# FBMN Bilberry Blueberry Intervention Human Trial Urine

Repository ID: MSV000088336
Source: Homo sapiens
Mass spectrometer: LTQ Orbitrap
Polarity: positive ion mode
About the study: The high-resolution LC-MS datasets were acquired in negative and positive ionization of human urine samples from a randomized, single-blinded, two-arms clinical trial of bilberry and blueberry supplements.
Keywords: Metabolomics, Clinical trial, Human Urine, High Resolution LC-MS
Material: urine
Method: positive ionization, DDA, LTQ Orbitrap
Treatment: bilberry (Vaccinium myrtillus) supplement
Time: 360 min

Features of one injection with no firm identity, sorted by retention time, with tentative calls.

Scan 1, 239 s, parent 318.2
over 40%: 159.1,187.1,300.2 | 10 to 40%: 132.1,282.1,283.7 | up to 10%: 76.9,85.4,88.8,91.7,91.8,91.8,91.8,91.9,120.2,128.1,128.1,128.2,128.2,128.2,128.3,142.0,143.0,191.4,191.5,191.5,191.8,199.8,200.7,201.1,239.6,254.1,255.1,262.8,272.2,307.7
Ion C13H24N3O6+, likely [M+H]+ of C13H23N3O6; structure open. This scan alone may not settle the call.

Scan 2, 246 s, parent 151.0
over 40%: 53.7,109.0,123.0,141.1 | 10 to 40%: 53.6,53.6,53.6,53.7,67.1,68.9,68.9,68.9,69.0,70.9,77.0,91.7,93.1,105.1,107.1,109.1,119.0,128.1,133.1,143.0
Tentative composition C8H7O3+. This scan alone may not settle the call.

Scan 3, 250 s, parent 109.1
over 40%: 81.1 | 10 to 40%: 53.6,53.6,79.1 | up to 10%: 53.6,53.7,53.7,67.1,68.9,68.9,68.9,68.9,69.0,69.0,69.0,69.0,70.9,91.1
Tentative composition C7H9O+. This scan alone may not settle the call.

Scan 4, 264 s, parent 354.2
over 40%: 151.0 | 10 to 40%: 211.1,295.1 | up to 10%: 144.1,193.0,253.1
Ion formula C17H24NO7+; adduct and structure open. This scan alone may not settle the call.

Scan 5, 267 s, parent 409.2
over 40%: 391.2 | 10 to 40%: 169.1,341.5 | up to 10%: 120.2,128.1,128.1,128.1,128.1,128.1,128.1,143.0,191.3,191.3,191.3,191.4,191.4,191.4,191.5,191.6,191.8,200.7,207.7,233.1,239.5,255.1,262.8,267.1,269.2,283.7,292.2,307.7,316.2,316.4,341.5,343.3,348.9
Ion C21H33N2O6+, likely [M+H]+ of C21H32N2O6; structure open. This scan alone may not settle the call.

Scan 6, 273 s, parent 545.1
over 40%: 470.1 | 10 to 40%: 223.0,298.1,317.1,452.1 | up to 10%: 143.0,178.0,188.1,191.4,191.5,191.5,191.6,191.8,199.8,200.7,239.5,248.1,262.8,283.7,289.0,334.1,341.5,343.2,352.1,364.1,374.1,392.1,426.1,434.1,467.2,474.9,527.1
Ion C21H29N4O9S2+, likely [M+H]+ of C21H28N4O9S2; structure open. Class: Carboxylic acids and derivatives. This scan alone may not settle the call.
Structure candidates for C21H28N4O9S2 [M+H]+, most likely first: 0.14 NC(CSSCC(NC(=O)CCC(NC(=O)Cc1ccccc1)C(=O)O)C(=O)NCC(=O)O)C(=O)O (in silico) | 0.86 not listed

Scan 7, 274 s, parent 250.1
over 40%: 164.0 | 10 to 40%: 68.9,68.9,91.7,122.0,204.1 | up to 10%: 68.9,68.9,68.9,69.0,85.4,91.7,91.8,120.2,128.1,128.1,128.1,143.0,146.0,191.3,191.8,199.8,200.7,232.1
Ion C10H20NO4S+, likely [M+H]+ of C10H19NO4S; structure open. This scan alone may not settle the call.

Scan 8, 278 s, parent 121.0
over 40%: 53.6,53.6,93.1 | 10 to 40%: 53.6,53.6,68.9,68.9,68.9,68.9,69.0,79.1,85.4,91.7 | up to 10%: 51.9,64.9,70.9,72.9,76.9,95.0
Tentative composition C7H5O2+. Another ion of the same compound would help confirm this.

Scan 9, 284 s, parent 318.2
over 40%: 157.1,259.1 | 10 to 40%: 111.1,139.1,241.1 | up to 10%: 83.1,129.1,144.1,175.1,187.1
Tentative composition C15H28NO6+. This scan alone may not settle the call.

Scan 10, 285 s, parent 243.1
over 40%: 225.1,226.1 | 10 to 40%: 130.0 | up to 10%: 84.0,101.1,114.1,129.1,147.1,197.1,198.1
Ion C11H19N2O4+, likely [M+H]+ of C11H18N2O4; structure open. This scan alone may not settle the call.

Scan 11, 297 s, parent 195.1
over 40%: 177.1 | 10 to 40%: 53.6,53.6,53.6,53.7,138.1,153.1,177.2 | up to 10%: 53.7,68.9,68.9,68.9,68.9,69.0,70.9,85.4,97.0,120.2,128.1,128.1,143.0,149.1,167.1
Ion formula C10H11O4+; adduct and structure open. This scan alone may not settle the call.

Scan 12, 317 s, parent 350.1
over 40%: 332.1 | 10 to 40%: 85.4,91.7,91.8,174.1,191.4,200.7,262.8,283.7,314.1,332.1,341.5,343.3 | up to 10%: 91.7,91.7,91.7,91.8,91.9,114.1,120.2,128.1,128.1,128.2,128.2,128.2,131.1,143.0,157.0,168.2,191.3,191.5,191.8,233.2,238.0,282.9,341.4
Ion C16H16NO8+, likely [M+H]+ of C16H15NO8; structure open. This scan alone may not settle the call.

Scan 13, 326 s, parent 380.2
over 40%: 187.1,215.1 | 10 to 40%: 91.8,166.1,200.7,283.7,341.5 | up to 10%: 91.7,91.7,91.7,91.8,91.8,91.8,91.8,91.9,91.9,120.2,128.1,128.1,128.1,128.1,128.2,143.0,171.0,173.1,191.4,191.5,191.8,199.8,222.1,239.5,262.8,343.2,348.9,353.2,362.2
Tentative composition C18H26N3O6+. This scan alone may not settle the call.

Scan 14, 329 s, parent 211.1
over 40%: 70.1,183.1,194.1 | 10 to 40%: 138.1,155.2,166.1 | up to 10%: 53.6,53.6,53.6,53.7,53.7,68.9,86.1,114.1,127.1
Ion C11H19N2O2+, likely [M+H]+ of C11H18N2O2; structure open. Class: Carboxylic acids and derivatives. This scan alone may not settle the call.
Structure candidates for C11H18N2O2 [M+H]+, most likely first: 0.29 Cyclo(proline-leucine), CC(C)CC1NC(=O)C2CCCN2C1=O | 0.71 not listed

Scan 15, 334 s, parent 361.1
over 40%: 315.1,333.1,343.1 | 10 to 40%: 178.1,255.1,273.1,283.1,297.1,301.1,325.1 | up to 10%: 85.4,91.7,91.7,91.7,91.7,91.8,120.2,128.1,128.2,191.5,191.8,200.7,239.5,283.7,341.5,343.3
Ion C18H21N2O6+, likely [M+H]+ of C18H20N2O6; structure open. This scan alone may not settle the call.

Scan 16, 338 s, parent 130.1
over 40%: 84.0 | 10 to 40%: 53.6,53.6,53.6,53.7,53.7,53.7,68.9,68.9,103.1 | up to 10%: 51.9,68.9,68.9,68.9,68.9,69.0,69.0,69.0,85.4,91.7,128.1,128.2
Tentative composition C9H8N+. Possibly formed in the source.
